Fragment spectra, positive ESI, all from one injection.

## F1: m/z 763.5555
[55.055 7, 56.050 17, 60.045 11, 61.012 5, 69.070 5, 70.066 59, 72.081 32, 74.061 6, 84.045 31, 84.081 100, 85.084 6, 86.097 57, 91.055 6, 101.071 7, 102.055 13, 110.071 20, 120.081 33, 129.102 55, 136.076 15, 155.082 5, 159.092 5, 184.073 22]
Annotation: Small ions: 159.092 C10H11N2+, 155.082 C7H11N2O2+, 120.081 C8H10N+, 110.071 C5H8N3+, 102.055 C4H8NO2+, 101.071 C4H9N2O+, 91.055 C7H7+, 86.097 C5H12N+, 84.081 C5H10N+, 84.045 C4H6NO+, 74.061 C3H8NO+, 72.081 C4H10N+, 70.066 C4H8N+, 69.070 C5H9+, 60.045 C2H6NO+, 56.050 C3H6N+, 55.055 C4H7+. Formula: undetermined. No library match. RT = 358 s

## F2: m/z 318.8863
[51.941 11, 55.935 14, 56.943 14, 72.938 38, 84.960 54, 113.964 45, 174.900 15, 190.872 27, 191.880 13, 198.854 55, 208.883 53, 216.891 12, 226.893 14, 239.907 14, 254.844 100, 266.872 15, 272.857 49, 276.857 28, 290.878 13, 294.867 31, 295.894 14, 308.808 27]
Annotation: Reads as inorganic or metal-containing ion. Estimated probability 0.80. RT = 406 s

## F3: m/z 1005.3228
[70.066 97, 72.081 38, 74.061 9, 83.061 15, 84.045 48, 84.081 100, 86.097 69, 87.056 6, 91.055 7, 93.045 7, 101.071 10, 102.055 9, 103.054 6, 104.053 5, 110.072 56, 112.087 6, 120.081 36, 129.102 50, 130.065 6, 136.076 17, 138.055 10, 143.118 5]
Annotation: Small ions: 138.055 C7H8NO2+, 130.065 C9H8N+, 120.081 C8H10N+, 112.087 C5H10N3+, 110.072 C5H8N3+, 103.054 C8H7+, 102.055 C4H8NO2+, 101.071 C4H9N2O+, 93.045 C5H5N2+, 91.055 C7H7+, 87.056 C3H7N2O+, 86.097 C5H12N+, 84.081 C5H10N+, 84.045 C4H6NO+, 83.061 C4H7N2+, 74.061 C3H8NO+, 72.081 C4H10N+, 70.066 C4H8N+. Formula: undetermined. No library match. RT = 364 s

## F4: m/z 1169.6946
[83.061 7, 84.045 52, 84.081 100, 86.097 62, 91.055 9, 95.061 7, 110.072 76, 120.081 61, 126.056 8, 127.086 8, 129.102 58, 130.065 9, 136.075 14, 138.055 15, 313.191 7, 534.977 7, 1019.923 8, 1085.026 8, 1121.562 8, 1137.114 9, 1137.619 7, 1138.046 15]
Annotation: Small ions: 126.056 C6H8NO2+, 120.081 C8H10N+, 110.072 C5H8N3+, 95.061 C5H7N2+, 91.055 C7H7+, 86.097 C5H12N+, 84.081 C5H10N+, 84.045 C4H6NO+, 83.061 C4H7N2+. Formula: undetermined. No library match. RT = 372 s

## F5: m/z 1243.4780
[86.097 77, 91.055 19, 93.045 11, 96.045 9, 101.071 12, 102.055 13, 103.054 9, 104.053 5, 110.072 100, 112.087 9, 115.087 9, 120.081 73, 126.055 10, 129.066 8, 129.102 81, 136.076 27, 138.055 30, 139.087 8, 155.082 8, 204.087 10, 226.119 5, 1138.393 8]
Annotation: Small ions: 129.066 C5H9N2O2+, 120.081 C8H10N+, 115.087 C5H11N2O+, 112.087 C5H10N3+, 110.072 C5H8N3+, 103.054 C8H7+, 102.055 C4H8NO2+, 101.071 C4H9N2O+, 96.045 C5H6NO+, 93.045 C5H5N2+, 91.055 C7H7+, 86.097 C5H12N+. Formula: undetermined. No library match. RT = 365 s

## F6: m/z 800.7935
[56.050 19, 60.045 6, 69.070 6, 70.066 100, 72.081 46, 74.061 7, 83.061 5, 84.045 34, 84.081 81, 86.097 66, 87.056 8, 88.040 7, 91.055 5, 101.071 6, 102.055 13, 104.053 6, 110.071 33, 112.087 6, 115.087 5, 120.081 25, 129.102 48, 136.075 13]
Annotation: Small ions: 120.081 C8H10N+, 112.087 C5H10N3+, 110.071 C5H8N3+, 102.055 C4H8NO2+, 101.071 C4H9N2O+, 91.055 C7H7+, 88.040 C3H6NO2+, 87.056 C3H7N2O+, 86.097 C5H12N+, 84.081 C5H10N+, 84.045 C4H6NO+, 83.061 C4H7N2+, 74.061 C3H8NO+, 72.081 C4H10N+, 70.066 C4H8N+, 69.070 C5H9+, 60.045 C2H6NO+, 56.050 C3H6N+. Formula: undetermined. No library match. RT = 364 s

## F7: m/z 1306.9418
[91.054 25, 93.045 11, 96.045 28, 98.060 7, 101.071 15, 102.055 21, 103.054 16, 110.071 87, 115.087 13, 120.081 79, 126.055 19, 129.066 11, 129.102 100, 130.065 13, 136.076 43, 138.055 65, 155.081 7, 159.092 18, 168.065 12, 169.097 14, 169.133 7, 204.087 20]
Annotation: Small ions: 159.092 C10H11N2+, 130.065 C9H8N+, 129.066 C5H9N2O2+, 126.055 C6H8NO2+, 120.081 C8H10N+, 115.087 C5H11N2O+, 110.071 C5H8N3+, 103.054 C8H7+, 102.055 C4H8NO2+, 101.071 C4H9N2O+, 98.060 C5H8NO+, 96.045 C5H6NO+, 93.045 C5H5N2+, 91.054 C7H7+. Formula: undetermined. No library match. RT = 359 s

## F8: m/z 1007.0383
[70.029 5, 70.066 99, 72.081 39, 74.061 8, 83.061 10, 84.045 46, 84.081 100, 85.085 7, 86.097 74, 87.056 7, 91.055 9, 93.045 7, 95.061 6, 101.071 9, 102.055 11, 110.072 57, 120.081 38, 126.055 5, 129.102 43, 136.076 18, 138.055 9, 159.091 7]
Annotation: Small ions: 138.055 C7H8NO2+, 120.081 C8H10N+, 110.072 C5H8N3+, 102.055 C4H8NO2+, 101.071 C4H9N2O+, 95.061 C5H7N2+, 93.045 C5H5N2+, 91.055 C7H7+, 87.056 C3H7N2O+, 86.097 C5H12N+, 84.081 C5H10N+, 84.045 C4H6NO+, 83.061 C4H7N2+, 74.061 C3H8NO+, 72.081 C4H10N+, 70.066 C4H8N+. Formula: undetermined. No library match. RT = 363 s

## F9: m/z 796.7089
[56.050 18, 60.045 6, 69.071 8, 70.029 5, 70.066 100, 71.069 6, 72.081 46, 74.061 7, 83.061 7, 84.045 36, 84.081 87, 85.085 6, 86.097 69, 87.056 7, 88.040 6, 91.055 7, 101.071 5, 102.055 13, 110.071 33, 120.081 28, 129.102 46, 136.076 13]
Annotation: Small ions: 120.081 C8H10N+, 110.071 C5H8N3+, 102.055 C4H8NO2+, 101.071 C4H9N2O+, 91.055 C7H7+, 88.040 C3H6NO2+, 87.056 C3H7N2O+, 86.097 C5H12N+, 84.081 C5H10N+, 84.045 C4H6NO+, 83.061 C4H7N2+, 74.061 C3H8NO+, 72.081 C4H10N+, 70.066 C4H8N+, 69.071 C5H9+, 60.045 C2H6NO+, 56.050 C3H6N+. Formula: undetermined. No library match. RT = 361 s

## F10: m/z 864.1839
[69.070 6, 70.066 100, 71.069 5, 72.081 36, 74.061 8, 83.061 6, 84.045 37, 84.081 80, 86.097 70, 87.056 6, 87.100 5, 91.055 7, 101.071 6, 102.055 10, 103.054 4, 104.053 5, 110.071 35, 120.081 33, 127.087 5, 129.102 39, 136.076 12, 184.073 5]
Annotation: Small ions: 120.081 C8H10N+, 110.071 C5H8N3+, 102.055 C4H8NO2+, 101.071 C4H9N2O+, 91.055 C7H7+, 87.056 C3H7N2O+, 86.097 C5H12N+, 84.081 C5H10N+, 84.045 C4H6NO+, 83.061 C4H7N2+, 74.061 C3H8NO+, 72.081 C4H10N+, 70.066 C4H8N+, 69.070 C5H9+. Formula: undetermined. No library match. RT = 357 s

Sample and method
Organism: Mus musculus
MS platform: Q Exactive
Preparation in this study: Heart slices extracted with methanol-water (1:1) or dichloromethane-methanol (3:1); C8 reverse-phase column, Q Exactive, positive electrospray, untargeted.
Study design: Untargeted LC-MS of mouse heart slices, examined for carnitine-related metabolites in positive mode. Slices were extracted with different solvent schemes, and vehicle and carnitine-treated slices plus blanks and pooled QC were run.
Sample metadata: method: C8 column, positive mode, Q Exactive; extract: methanol-water (1:1); latitude and longitude as deposited: 35.19 N, 97.44 W; material: heart slices
Dataset: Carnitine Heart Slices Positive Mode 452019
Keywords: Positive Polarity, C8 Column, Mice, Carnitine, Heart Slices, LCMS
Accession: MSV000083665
